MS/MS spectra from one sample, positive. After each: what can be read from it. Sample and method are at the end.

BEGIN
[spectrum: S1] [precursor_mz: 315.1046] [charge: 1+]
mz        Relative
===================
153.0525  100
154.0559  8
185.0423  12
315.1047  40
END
C12H20NaO8+; most likely C12H20O8 as [M+Na]+. No structure assigned. A better scan would help confirm this. RT = 37 s.
Assigned peaks: 153.0525 C6H10NaO3+; 185.0423 C6H10NaO5+; 315.1047 C12H20NaO8+ (precursor)

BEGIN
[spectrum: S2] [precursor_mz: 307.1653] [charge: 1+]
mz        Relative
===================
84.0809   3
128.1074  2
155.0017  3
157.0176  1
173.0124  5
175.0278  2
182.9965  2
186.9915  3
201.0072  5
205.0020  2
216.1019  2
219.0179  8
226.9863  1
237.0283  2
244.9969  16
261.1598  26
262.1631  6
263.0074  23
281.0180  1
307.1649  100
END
Probably not a sample metabolite as such: calcium adduct ion, CaC10H27N4O4+. RT = 39 s

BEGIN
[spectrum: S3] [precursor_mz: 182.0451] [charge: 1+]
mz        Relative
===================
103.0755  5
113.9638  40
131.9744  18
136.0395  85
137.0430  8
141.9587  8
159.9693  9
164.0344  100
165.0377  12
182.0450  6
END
[M+H]+ of C8H7NO4; probably DIBOA, O=C1C(O)Oc2ccccc2N1O or a near isomer. RT = 43 s.
Assigned peaks: 136.0395 C7H6NO2+; 164.0344 C8H6NO3+; 182.0450 C8H8NO4+ (precursor)
Possible structures for C8H7NO4 [M+H]+ (probability): DIBOA, O=C1C(O)Oc2ccccc2N1O 0.47; O=C1Nc2ccc(O)cc2OC1O 0.04; not listed 0.49

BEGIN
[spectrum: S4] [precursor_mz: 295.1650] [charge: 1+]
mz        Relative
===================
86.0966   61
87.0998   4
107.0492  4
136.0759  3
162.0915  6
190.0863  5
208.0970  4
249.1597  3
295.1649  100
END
[M+H]+ of C15H22N2O4; a weak lead is Ile-Tyr, CCC(C)C(N)C(=O)NC(Cc1ccc(O)cc1)C(=O)O or something close to it. Class: Carboxylic acids and derivatives. RT = 44 s.
Assigned peaks: 86.0966 C5H12N+; 107.0492 C7H7O+; 136.0759 C8H10NO+; 162.0915 C10H12NO+; 190.0863 C11H12NO2+; 208.0970 C11H14NO3+; 249.1597 C14H21N2O2+; 295.1649 C15H23N2O4+ (precursor)
Possible structures for C15H22N2O4 [M+H]+ (probability): H-Leu-Tyr-OH, CC(C)CC(N)C(=O)NC(Cc1ccc(O)cc1)C(=O)O 0.15; Ile-Tyr, CCC(C)C(N)C(=O)NC(Cc1ccc(O)cc1)C(=O)O 0.05; not listed 0.80

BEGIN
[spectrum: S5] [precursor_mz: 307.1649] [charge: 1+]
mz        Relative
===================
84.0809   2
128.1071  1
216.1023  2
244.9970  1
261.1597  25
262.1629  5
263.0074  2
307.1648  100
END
Best ion formula, uncertain: C16H23N2O4+. A better scan would help confirm this. RT = 44 s.
Assigned peaks: 84.0809 C5H10N+; 128.1071 C7H14NO+; 216.1023 C13H14NO2+; 261.1597 C15H21N2O2+; 307.1648 C16H23N2O4+ (precursor)

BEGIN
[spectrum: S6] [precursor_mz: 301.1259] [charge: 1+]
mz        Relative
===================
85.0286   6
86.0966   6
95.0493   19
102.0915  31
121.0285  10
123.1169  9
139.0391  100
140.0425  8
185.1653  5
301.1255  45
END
Low-mass fragments fit 123.1169 C9H15+, 102.0915 C5H12NO+, 95.0493 C6H7O+, 86.0966 C5H12N+, 85.0286 C4H5O2+. RT = 46 s

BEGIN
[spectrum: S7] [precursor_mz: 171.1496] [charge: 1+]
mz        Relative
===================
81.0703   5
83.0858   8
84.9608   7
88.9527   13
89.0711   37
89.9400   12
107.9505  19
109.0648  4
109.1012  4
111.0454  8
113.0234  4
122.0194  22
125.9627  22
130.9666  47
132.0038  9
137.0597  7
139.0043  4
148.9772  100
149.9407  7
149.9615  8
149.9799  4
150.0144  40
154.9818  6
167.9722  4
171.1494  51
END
Best ion formula, uncertain: C9H19N2O+. Some main peaks are unassigned, so the spectrum may be mixed. RT = 46 s

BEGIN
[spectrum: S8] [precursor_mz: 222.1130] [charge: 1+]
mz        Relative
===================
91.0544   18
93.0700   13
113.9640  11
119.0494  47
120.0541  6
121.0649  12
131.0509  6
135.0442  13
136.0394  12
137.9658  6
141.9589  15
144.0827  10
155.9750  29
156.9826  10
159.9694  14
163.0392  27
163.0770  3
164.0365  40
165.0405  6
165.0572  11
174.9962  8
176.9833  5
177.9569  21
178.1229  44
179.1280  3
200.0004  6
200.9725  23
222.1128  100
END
The ion is C12H16NO3+. RT = 47 s

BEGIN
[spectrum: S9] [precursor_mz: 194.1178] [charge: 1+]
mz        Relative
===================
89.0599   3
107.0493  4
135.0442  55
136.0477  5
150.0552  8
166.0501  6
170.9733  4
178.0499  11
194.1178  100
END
C11H16NO2+; most likely C11H15NO2 as [M+H]+. No structure assigned. RT = 48 s.
Assigned peaks: 107.0493 C7H7O+; 135.0442 C8H7O2+; 150.0552 C8H8NO2+; 194.1178 C11H16NO2+ (precursor)

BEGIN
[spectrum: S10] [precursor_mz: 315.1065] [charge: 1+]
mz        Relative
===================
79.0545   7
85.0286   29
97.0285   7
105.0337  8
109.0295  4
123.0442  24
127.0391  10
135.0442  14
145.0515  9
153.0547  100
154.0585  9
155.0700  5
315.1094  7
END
Best ion formula, uncertain: C14H19O8+. This ion alone may not settle the call. RT = 49 s.
Assigned peaks: 79.0545 C6H7+; 85.0286 C4H5O2+; 97.0285 C5H5O2+; 105.0337 C7H5O+; 109.0295 C6H5O2+; 123.0442 C7H7O2+; 127.0391 C6H7O3+; 135.0442 C8H7O2+; 153.0547 C8H9O3+; 155.0700 C8H11O3+; 315.1094 C14H19O8+ (precursor)

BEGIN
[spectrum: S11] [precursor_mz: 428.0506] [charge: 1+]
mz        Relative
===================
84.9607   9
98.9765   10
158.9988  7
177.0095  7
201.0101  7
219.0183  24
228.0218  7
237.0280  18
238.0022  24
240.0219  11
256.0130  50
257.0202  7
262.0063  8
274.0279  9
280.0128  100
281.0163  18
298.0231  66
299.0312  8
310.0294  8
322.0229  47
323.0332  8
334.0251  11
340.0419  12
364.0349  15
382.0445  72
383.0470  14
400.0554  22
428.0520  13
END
Likely metal adduct ion. RT = 51 s

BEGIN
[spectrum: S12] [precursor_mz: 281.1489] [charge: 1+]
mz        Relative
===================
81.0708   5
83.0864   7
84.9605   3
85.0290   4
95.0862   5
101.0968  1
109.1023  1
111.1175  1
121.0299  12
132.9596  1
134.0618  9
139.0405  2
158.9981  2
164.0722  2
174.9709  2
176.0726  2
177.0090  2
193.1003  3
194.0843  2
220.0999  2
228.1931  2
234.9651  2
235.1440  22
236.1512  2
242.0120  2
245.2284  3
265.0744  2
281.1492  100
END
Best ion formula, uncertain: C14H21N2O4+. A better scan would help confirm this. RT = 52 s.
Assigned peaks: 81.0708 C6H9+; 83.0864 C6H11+; 85.0290 C4H5O2+; 95.0862 C7H11+; 101.0968 C6H13O+; 111.1175 C8H15+; 235.1440 C13H19N2O2+; 236.1512 C13H20N2O2+•; 281.1492 C14H21N2O4+ (precursor)
Possible structures for C14H20N2O4 [M+H]+ (probability): CCC(C)C(N=Cc1c(CO)cnc(C)c1O)C(=O)O 0.13; not listed 0.87

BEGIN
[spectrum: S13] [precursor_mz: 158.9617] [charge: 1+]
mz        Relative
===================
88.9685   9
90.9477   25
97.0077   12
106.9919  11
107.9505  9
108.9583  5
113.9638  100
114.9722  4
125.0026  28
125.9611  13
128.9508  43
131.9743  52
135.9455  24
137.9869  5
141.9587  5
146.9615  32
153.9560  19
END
Likely inorganic or metal-containing ion. RT = 53 s

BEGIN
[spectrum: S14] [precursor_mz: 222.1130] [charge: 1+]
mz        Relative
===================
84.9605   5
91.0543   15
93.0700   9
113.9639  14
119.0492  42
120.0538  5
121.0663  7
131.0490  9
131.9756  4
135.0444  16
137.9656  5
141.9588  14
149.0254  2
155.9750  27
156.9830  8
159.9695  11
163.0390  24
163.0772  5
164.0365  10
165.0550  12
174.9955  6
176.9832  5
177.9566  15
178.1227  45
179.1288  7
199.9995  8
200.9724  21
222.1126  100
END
The ion is C12H16NO3+. RT = 53 s

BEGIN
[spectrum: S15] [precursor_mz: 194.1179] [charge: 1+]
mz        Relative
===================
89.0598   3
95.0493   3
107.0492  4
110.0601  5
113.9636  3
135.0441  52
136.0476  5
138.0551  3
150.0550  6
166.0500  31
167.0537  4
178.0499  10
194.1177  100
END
C11H16NO2+; most likely C11H15NO2 as [M+H]+. No structure assigned. RT = 54 s.
Assigned peaks: 95.0493 C6H7O+; 107.0492 C7H7O+; 110.0601 C6H8NO+; 135.0441 C8H7O2+; 138.0551 C7H8NO2+; 150.0550 C8H8NO2+; 194.1177 C11H16NO2+ (precursor)

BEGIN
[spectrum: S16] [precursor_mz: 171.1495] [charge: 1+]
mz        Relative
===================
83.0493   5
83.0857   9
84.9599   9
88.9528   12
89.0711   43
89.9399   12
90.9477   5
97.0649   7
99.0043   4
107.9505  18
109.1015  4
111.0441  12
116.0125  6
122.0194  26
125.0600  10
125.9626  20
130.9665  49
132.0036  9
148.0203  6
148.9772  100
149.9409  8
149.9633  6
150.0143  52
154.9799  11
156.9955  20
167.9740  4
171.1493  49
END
Best ion formula, uncertain: C9H19N2O+. A better scan would help confirm this. Some main peaks are unassigned, so the spectrum may be mixed. RT = 54 s

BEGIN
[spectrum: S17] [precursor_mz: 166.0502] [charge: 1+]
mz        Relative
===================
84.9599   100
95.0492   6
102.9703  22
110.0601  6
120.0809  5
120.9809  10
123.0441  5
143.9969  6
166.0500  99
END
Probably not a sample metabolite as such: calcium adduct ion, CaC2H12N3O3+. RT = 54 s

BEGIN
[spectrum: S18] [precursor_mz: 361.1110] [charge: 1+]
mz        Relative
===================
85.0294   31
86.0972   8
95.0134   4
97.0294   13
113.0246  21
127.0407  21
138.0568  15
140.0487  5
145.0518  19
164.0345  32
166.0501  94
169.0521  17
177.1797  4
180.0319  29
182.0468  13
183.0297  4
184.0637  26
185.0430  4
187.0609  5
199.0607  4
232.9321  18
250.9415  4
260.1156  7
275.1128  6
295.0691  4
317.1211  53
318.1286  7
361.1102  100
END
Best ion formula, uncertain: C13H22NaO10+. A better scan would help confirm this. Some main peaks are unassigned, so the spectrum may be mixed. RT = 57 s

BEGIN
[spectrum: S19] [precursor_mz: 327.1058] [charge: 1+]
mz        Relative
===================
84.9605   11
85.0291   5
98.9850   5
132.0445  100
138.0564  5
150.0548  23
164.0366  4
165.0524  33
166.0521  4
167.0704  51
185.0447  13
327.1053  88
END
C13H20NaO8+; most likely C13H20O8 as [M+Na]+. No structure assigned. RT = 57 s

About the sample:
Species: Zea mays with Bacillus subtilis
Acquired on: Q-Exactive
Preparation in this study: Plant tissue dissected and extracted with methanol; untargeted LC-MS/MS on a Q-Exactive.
Material: corn plant tissue
Extract: methanol
Treatment: Bacillus subtilis inoculation
Title: Corn-Bacillus Interaction V
Tags: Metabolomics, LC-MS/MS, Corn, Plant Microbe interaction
